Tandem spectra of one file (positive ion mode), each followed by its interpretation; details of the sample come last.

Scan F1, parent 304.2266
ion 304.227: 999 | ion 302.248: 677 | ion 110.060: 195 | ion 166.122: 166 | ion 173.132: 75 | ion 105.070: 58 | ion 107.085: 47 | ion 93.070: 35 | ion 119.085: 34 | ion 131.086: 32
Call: Ion formula C19H30NO2+; adduct and structure open. Eluted at 11.8 min.

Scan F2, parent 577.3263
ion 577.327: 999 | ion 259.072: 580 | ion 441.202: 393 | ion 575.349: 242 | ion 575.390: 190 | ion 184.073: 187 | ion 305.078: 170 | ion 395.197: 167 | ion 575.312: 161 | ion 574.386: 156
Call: No confident formula. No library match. Eluted at 11.8 min.

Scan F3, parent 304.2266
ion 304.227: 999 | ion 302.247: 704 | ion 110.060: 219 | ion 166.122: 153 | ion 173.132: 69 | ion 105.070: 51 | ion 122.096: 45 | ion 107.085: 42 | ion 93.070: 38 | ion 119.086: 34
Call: Ion formula C19H30NO2+; adduct and structure open. Eluted at 11.9 min.

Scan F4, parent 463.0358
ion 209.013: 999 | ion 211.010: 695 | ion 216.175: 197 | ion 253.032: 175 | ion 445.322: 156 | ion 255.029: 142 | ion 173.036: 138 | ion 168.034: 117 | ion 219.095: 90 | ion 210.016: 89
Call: No confident formula. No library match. Eluted at 11.9 min.

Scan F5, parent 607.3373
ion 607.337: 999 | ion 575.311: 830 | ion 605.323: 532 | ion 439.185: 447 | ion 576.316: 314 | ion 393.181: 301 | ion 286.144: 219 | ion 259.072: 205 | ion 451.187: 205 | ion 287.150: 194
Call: Mass differences fit CH4O to 575.311. No confident formula. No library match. Eluted at 11.9 min.

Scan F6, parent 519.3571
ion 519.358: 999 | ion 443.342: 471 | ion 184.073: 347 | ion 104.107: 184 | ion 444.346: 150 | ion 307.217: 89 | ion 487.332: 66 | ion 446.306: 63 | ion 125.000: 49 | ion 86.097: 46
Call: Mass differences fit CH4O to 487.332. By mass alone: 104.107 C5H14NO+, 86.097 C5H12N+. No confident formula. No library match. Eluted at 11.9 min.

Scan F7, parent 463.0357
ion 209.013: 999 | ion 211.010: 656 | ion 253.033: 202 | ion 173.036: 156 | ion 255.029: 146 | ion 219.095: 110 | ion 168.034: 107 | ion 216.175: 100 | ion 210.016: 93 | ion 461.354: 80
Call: No confident formula. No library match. Eluted at 11.9 min.

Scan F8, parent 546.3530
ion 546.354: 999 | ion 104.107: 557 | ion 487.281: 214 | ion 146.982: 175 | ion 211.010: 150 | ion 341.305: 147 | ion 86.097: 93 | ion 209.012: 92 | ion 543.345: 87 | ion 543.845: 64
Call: C26H54NNaO7P+; most likely C26H54NO7P as [M+Na]+. No structure assigned. Class: Glycerophospholipids. Eluted at 11.9 min.
Assigned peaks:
- 86.097 C5H12N+
- 104.107 C5H14NO+
- 146.982 C2H5NaO4P+
- 341.305 C21H41O3+
- 487.281 C23H45NaO7P+ loss of C3H9N
- 546.354 C26H54NNaO7P+ (precursor)

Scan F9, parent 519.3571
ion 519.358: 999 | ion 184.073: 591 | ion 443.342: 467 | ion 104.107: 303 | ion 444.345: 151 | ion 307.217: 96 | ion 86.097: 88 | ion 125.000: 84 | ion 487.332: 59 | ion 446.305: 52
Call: By mass alone: 104.107 C5H14NO+, 86.097 C5H12N+. No confident formula. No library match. Eluted at 12.0 min.

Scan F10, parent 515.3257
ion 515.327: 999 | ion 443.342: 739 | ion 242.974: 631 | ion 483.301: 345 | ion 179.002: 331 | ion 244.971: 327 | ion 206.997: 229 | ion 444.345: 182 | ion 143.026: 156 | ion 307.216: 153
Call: Mass differences fit CH4O to 483.301. No confident formula. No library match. Eluted at 12.0 min.

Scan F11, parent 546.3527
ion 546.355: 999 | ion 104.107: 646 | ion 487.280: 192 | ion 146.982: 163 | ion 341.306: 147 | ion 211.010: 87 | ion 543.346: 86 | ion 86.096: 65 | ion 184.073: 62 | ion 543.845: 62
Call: C26H54NNaO7P+; most likely C26H54NO7P as [M+Na]+. No structure assigned. Class: Glycerophospholipids. Eluted at 12.0 min.
Assigned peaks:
- 86.096 C5H12N+
- 104.107 C5H14NO+
- 146.982 C2H5NaO4P+
- 341.306 C21H41O3+
- 487.280 C23H45NaO7P+ loss of C3H9N
- 546.355 C26H54NNaO7P+ (precursor)

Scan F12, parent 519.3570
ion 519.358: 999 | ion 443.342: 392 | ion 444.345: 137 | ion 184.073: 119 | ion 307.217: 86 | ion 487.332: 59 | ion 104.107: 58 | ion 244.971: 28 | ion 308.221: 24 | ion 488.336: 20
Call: Mass differences fit CH4O to 487.332. By mass alone: 104.107 C5H14NO+. No confident formula. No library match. Eluted at 12.0 min.

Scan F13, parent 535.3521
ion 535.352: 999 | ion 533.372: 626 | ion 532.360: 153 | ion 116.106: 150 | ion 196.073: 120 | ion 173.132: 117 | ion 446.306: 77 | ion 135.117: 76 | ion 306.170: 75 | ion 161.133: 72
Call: By mass alone: 173.132 C13H17+, 161.133 C12H17+. No confident formula. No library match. Eluted at 12.0 min.

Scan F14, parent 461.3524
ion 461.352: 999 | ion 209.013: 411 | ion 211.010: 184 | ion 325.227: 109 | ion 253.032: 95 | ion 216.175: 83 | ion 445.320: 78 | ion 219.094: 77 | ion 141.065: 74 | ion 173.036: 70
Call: By mass alone: 141.065 C6H9N2O2+. No confident formula. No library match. Eluted at 12.0 min.

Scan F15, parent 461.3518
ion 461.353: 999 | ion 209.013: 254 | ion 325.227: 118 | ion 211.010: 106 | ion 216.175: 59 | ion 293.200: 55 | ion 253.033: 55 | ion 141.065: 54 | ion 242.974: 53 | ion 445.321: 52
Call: By mass alone: 141.065 C6H9N2O2+. No confident formula. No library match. Eluted at 12.0 min.

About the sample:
Source: Dysidea (sponge)
Method: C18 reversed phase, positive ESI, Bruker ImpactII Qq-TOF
Material: frozen sponge tissue
Setting: Solomon Islands
Extract: dichloromethane-methanol (1:1)
Dataset: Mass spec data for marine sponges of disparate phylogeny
Tags: Marine sponge, Natural products
